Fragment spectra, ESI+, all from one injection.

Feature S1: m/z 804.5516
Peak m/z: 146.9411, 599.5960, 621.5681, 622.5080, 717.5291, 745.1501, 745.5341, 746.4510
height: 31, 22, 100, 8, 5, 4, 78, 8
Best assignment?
Ion formula C44H80NNaO8P+; adduct and structure open. This scan alone may not settle the call. It comes off at 576 s.

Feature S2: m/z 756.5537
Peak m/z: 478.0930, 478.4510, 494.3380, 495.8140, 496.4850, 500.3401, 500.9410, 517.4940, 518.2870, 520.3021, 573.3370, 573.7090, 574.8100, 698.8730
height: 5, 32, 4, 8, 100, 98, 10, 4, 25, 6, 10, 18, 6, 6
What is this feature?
Ion formula C42H79NO8P+; adduct and structure open. This scan alone may not settle the call. It comes off at 564 s.

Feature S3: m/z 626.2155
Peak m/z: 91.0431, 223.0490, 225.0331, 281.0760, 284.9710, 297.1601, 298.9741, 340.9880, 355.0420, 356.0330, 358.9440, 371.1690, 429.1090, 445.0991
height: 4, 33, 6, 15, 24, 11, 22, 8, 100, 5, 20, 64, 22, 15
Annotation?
Likely siloxane background ion. This scan alone may not settle the call. It comes off at 569 s.

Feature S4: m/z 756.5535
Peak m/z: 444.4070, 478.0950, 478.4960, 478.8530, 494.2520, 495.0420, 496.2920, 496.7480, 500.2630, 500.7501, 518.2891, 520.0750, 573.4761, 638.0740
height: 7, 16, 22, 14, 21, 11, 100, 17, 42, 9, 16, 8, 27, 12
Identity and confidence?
Best ion formula, uncertain: C42H79NO8P+. It comes off at 580 s.

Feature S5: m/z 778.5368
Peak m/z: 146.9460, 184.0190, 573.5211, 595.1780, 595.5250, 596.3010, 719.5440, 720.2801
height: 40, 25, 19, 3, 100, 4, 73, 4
ann: CHNaO5P+, -, C36H70NaO3+, -, C35H72NaO5+, -, -, -
Which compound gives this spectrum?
Tentatively the lipid PC 34:3 (C42H78NO8P, [M+Na]+). Another ion of the same compound would help confirm this. It comes off at 561 s.

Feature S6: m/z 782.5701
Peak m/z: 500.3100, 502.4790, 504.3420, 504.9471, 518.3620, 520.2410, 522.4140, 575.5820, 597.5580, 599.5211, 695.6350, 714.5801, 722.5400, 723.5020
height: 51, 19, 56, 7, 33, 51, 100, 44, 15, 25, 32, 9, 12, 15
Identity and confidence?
Best ion formula, uncertain: C44H81NO8P+. This scan alone may not settle the call. It comes off at 580 s.

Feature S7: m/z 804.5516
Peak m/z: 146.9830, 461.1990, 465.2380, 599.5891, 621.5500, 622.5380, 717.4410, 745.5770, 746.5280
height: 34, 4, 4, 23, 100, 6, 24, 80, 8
ann: C4H4O4P+, -, -, -, -, -, -, -, -
What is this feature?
Tentatively the lipid PC 36:4 (C44H80NO8P, [M+Na]+). Another ion of the same compound would help confirm this. It comes off at 560 s.

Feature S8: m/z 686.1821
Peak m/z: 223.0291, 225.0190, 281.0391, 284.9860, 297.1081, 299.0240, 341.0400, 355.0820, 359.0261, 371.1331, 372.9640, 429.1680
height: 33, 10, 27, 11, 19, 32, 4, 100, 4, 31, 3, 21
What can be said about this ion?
Likely siloxane background ion. This scan alone may not settle the call. It comes off at 565 s.

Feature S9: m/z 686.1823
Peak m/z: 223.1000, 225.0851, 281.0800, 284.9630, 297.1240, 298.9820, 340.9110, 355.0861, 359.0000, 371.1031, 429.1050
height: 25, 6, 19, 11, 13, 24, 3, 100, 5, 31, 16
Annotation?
Likely siloxane background ion. This scan alone may not settle the call. It comes off at 561 s.

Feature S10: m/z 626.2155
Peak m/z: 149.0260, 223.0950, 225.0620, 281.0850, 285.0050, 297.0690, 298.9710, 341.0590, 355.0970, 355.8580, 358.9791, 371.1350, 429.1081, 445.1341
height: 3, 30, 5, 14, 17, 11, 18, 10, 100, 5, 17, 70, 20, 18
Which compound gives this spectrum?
Likely siloxane background ion. This scan alone may not settle the call. It comes off at 573 s.

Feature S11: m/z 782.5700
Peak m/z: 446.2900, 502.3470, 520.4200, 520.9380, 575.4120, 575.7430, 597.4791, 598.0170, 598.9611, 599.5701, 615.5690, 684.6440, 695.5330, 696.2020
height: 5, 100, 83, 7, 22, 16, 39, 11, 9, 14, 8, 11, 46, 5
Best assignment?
Best ion formula, uncertain: C44H81NO8P+. This scan alone may not settle the call. It comes off at 564 s.

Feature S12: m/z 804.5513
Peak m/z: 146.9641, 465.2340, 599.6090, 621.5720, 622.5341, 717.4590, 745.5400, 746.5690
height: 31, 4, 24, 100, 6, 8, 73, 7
ann: -, -, -, -, -, -, C44H76NO6P+•, -
What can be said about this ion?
Ion C44H80NNaO8P+, likely [M+Na]+ of C44H80NO8P; structure open. This scan alone may not settle the call. It comes off at 564 s.

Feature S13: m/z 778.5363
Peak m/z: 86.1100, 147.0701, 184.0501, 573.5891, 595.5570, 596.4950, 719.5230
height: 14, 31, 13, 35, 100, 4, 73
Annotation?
Tentatively the lipid PC 34:3 (C42H78NO8P, [M+Na]+). Another ion of the same compound would help confirm this. It comes off at 572 s.

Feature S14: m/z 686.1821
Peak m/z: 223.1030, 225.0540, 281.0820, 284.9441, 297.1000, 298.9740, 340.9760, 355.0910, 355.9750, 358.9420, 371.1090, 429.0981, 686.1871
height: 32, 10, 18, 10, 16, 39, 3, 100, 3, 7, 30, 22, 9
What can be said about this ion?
Likely siloxane background ion. This scan alone may not settle the call. It comes off at 573 s.

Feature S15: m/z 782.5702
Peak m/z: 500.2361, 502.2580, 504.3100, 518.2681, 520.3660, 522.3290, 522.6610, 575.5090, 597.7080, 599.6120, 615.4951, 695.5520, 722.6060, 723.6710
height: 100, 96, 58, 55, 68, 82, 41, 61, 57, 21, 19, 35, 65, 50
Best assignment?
Best ion formula, uncertain: C44H81NO8P+. This scan alone may not settle the call. It comes off at 575 s.

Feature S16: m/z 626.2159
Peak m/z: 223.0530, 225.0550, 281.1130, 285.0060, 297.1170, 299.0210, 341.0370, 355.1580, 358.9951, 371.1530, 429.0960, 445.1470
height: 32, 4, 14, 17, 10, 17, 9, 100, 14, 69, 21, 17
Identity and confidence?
Likely siloxane background ion. This scan alone may not settle the call. It comes off at 577 s.

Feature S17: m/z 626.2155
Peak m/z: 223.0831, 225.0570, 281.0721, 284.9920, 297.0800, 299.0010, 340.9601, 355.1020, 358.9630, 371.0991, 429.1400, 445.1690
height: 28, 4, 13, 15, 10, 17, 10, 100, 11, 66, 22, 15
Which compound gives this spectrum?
Likely siloxane background ion. This scan alone may not settle the call. It comes off at 581 s.

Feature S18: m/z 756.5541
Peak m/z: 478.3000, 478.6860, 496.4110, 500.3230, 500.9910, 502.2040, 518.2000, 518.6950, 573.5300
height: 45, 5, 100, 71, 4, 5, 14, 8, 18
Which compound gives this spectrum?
Best ion formula, uncertain: C42H79NO8P+. It comes off at 571 s.

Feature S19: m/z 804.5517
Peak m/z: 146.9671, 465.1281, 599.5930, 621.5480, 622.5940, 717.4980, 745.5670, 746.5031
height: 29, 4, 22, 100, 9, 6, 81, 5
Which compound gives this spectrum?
Ion formula C44H80NNaO8P+; adduct and structure open. This scan alone may not settle the call. It comes off at 568 s.

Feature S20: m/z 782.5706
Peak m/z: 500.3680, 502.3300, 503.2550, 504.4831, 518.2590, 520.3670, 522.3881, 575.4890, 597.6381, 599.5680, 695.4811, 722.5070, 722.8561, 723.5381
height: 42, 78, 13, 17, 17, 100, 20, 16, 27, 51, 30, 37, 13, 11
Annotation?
Best ion formula, uncertain: C44H81NO8P+. This scan alone may not settle the call. It comes off at 571 s.

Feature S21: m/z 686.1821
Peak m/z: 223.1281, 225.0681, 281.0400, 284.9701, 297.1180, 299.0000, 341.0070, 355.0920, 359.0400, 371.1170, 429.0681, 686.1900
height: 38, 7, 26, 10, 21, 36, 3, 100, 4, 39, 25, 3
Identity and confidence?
Likely siloxane background ion. This scan alone may not settle the call. It comes off at 569 s.

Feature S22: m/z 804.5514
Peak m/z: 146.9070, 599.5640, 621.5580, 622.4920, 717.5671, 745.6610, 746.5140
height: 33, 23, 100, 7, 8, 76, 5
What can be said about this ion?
Best ion formula, uncertain: C44H80NNaO8P+. It comes off at 580 s.

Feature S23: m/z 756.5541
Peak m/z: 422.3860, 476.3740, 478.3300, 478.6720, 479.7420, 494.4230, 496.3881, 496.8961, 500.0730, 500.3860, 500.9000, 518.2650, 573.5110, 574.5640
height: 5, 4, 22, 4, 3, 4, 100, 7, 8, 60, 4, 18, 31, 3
ann: -, C29H50NO4+, -, -, -, -, -, -, -, C28H55NO4P+, -, -, C37H67NO3+•, -
What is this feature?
Tentatively the lipid PC 34:3 (C42H78NO8P, [M+H]+). It comes off at 568 s.

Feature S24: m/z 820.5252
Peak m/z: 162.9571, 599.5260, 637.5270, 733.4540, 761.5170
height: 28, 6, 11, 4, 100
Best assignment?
Best ion formula, uncertain: C44H80KNO8P+. Another ion of the same compound would help confirm this. It comes off at 563 s.

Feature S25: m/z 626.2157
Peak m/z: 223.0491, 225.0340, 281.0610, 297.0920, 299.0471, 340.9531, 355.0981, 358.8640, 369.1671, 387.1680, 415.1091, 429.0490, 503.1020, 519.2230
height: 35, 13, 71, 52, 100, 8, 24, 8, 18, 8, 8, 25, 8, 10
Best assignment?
Likely siloxane background ion. This scan alone may not settle the call. It comes off at 562 s.

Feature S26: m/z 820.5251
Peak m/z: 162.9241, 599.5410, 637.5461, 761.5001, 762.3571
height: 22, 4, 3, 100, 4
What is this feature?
Best ion formula, uncertain: C44H80KNO8P+. Another ion of the same compound would help confirm this. Some main peaks are unassigned, so the spectrum may be mixed. It comes off at 573 s.

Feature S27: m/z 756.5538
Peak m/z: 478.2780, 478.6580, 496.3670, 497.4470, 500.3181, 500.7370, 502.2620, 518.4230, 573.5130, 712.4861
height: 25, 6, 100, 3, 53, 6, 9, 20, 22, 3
ann: -, -, C29H53O4P+•, -, -, -, -, -, -, -
Best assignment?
Best ion formula, uncertain: C42H79NO8P+. This scan alone may not settle the call. It comes off at 575 s.

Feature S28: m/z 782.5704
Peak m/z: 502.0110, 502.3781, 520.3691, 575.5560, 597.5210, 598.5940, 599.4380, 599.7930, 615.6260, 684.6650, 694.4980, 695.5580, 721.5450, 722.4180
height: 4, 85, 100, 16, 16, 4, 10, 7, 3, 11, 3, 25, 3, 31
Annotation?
Best ion formula, uncertain: C44H81NO8P+. This scan alone may not settle the call. It comes off at 568 s.

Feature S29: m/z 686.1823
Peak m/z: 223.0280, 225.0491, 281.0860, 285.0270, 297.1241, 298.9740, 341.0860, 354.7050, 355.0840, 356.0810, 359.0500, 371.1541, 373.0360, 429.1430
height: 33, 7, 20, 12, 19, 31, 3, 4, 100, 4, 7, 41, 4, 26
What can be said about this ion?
Likely siloxane background ion. This scan alone may not settle the call. It comes off at 577 s.

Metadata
Organism or sample type: Komagataella phaffii
Instrument: Orbitrap ID-X
Method: reverse phase, positive mode, MSn (MS3) on Orbitrap ID-X
Material: yeast cells
Title: Komagataella phaffii lipids RP IDX
Repository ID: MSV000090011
